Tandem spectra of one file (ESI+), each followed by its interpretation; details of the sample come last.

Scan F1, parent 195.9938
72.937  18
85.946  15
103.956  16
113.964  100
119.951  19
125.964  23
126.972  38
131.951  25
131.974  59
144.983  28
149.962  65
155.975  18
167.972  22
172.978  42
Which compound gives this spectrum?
Likely inorganic or metal-containing ion. Estimated probability 0.80. It comes off at 7.8 min.

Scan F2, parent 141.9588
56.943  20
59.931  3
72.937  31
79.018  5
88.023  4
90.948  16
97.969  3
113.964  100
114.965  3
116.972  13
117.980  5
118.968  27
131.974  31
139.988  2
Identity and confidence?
Likely inorganic or metal-containing ion. Estimated probability 0.80. It comes off at 7.8 min.

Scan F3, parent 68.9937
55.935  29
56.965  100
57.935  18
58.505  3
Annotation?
Likely inorganic or metal-containing ion. Estimated probability 0.80. It comes off at 7.8 min.

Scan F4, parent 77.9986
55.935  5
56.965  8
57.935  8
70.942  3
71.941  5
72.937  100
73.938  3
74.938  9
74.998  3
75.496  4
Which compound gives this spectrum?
Likely inorganic or metal-containing ion. Estimated probability 0.80. It comes off at 7.8 min.

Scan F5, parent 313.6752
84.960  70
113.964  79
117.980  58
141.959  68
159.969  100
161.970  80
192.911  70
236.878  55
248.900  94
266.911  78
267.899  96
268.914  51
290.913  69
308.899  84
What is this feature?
Likely inorganic or metal-containing ion. Estimated probability 0.80. It comes off at 7.8 min.

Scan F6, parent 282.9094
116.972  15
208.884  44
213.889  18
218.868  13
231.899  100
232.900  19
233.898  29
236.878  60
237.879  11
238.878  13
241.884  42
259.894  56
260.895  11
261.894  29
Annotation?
Likely inorganic or metal-containing ion. Estimated probability 0.80. It comes off at 7.8 min.

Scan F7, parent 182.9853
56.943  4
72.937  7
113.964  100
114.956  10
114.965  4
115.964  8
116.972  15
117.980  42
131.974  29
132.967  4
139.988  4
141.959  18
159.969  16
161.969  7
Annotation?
Likely inorganic or metal-containing ion. Estimated probability 0.80. It comes off at 7.8 min.

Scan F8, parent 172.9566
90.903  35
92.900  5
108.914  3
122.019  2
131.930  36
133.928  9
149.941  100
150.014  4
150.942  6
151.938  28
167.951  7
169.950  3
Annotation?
Likely inorganic or metal-containing ion. Estimated probability 0.80. It comes off at 7.8 min.

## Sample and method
Source: Mus musculus
Instrument: Q-Exactive
Study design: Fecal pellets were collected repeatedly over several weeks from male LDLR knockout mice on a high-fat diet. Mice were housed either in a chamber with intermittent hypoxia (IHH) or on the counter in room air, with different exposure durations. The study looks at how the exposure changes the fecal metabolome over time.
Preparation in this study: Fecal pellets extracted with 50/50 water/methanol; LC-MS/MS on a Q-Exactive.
Sample metadata: latitude and longitude as deposited: 32.84 N, 117.26 W; cage: 10; setting: In chamber; treatment: intermittent hypoxia (IHH); medium: high-fat diet; time: collection 2; extract: 50/50 water/methanol; dose: 4 weeks; genotype: LDLR knockout; material: feces
Title: Mouse Fecal Metabolites
